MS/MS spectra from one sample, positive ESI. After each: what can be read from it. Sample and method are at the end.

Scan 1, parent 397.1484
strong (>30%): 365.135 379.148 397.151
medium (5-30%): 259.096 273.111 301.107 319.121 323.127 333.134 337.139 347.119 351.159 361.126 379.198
Losses from the precursor: 2 H2O to 361.126. Observed at 4.3 min.

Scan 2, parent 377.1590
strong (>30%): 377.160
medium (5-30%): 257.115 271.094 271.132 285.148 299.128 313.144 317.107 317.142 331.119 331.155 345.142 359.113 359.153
Ion formula probably C20H25O7+. This scan alone may not settle the call. Observed at 4.8 min.

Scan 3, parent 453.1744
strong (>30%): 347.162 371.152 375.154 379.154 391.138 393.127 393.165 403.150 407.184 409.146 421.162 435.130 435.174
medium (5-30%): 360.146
Unknown. Observed at 4.4 min.

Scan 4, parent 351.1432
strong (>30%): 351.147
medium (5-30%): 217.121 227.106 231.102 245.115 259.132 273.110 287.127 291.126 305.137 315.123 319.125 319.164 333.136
Losses from the precursor: 2 H2O to 315.123, CH2O2 to 305.137, CH2O2 + H2O to 287.127. Observed at 4.6 min.

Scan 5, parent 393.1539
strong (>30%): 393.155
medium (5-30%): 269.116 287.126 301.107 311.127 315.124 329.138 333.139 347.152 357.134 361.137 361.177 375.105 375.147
Ion formula probably C20H25O8+. Observed at 4.4 min.

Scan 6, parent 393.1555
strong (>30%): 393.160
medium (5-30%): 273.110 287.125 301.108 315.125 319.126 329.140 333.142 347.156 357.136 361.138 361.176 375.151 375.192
Losses from the precursor: CH2O2 + H2O to 329.140. Observed at 4.2 min.

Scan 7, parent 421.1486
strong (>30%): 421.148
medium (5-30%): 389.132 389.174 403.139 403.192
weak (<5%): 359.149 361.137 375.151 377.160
The ion is C21H25O9+. This scan alone may not settle the call. Observed at 4.4 min.

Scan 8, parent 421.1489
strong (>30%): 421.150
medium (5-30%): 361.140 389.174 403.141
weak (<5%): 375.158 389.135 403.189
Ion formula probably C21H25O9+. This scan alone may not settle the call. Observed at 4.2 min.

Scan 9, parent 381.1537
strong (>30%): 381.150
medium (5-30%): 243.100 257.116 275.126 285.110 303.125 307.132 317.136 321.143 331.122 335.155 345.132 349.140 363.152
Losses from the precursor: 2 H2O to 345.132, CH2O2 + H2O to 317.136. Observed at 4.8 min.

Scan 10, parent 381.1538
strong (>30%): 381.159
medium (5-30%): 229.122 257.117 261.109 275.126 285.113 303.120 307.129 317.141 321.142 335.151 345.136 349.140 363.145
Unknown. Observed at 4.8 min.

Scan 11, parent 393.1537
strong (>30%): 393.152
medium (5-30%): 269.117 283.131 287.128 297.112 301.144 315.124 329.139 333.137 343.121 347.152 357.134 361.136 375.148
The ion is C20H25O8+. This scan alone may not settle the call. Observed at 4.9 min.

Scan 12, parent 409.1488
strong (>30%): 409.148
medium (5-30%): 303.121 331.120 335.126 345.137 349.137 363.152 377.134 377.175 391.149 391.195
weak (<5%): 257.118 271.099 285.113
The ion is C20H25O9+. This scan alone may not settle the call. Observed at 4.4 min.

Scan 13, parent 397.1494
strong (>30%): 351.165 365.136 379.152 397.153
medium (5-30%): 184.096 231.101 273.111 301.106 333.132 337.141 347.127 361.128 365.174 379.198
Losses from the precursor: 2 H2O to 361.128, CH2O2 + H2O to 333.132. Observed at 4.1 min.

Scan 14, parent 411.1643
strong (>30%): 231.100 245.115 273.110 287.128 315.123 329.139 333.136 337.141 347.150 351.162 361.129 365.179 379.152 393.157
Ion formula probably C20H27O9+. Observed at 4.9 min.

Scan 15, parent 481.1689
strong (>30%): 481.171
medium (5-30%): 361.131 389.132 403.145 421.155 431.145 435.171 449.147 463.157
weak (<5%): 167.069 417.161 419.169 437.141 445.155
Ion formula probably C23H29O11+. Another ion of the same compound would help confirm this. Observed at 4.6 min.

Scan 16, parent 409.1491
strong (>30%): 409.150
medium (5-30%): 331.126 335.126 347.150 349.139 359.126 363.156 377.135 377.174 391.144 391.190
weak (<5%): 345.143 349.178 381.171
The ion is C20H25O9+. This scan alone may not settle the call. Observed at 4.1 min.

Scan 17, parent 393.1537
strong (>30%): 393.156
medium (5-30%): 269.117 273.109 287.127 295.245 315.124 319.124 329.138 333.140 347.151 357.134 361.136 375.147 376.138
Losses from the precursor: CH2O2 + H2O to 329.138. Observed at 4.5 min.

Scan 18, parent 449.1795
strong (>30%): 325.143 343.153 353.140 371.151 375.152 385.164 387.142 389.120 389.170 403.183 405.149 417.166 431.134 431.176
C23H29O9+; most likely C23H28O9 as [M+H]+. No structure assigned. Observed at 5.0 min.

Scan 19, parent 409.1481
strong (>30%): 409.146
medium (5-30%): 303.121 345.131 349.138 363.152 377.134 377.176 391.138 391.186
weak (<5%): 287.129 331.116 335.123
Ion formula probably C20H25O9+. This scan alone may not settle the call. Observed at 4.6 min.

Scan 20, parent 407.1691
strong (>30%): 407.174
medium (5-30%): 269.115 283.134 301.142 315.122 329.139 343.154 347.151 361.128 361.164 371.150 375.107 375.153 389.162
Losses from the precursor: CH2O2 to 361.164. Observed at 4.9 min.

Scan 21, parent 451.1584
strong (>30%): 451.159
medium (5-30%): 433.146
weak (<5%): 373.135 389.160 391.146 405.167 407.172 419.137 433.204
The ion is C22H27O10+. This scan alone may not settle the call. Observed at 4.6 min.

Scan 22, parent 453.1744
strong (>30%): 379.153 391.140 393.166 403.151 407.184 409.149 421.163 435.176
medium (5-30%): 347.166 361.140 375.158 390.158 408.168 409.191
No confident match or formula. Observed at 4.5 min.

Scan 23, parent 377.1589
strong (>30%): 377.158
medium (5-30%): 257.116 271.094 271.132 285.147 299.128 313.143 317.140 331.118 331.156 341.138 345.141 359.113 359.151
C20H25O7+; most likely C20H24O7 as [M+H]+. No structure assigned. Estimated probability 0.78. Observed at 4.9 min.
Fragment ions: 257.116 = C16H17O3+ | 271.132 = C17H19O3+ | 285.147 = C18H21O3+ loss of C2H4O4 | 299.128 = C18H19O4+ loss of C2H6O3 | 313.143 = C19H21O4+ loss of CH2O2 + H2O | 331.118 = C18H19O6+ loss of C2H6O | 341.138 = C20H21O5+ loss of 2 H2O | 377.158 = C20H25O7+ (precursor)

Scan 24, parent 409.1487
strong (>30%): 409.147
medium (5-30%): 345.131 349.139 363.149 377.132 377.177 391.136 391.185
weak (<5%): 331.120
Ion formula probably C20H25O9+. Observed at 4.6 min.

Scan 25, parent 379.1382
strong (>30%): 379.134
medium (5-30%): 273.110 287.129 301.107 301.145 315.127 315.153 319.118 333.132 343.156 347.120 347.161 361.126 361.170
Losses from the precursor: H2O to 361.126, CH2O2 to 333.132. Observed at 4.7 min.

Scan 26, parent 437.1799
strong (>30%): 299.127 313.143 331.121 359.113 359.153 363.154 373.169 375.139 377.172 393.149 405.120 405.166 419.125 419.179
Ion formula probably C22H29O9+. Another ion of the same compound would help confirm this. Observed at 5.0 min.

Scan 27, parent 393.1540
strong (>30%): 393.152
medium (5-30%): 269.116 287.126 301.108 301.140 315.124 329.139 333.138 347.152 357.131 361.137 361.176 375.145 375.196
The ion is C20H25O8+. This scan alone may not settle the call. Observed at 4.6 min.

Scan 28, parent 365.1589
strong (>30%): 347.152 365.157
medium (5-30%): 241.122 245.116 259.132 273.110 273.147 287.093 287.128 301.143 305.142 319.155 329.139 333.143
C19H25O7+; most likely C19H24O7 as [M+H]+. No structure assigned. Observed at 4.9 min.

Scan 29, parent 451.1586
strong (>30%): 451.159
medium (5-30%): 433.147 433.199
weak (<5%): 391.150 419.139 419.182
The ion is C22H27O10+. This scan alone may not settle the call. Observed at 4.5 min.

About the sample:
Source given for the study: environmental samples
MS platform: Q Exactive
Sample metadata: material: deep seawater dissolved organic matter; setting: GOSHIP cruise, Pacific, deep water (>500 m)
Title: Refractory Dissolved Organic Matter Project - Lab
Keywords: dissolved organic matter
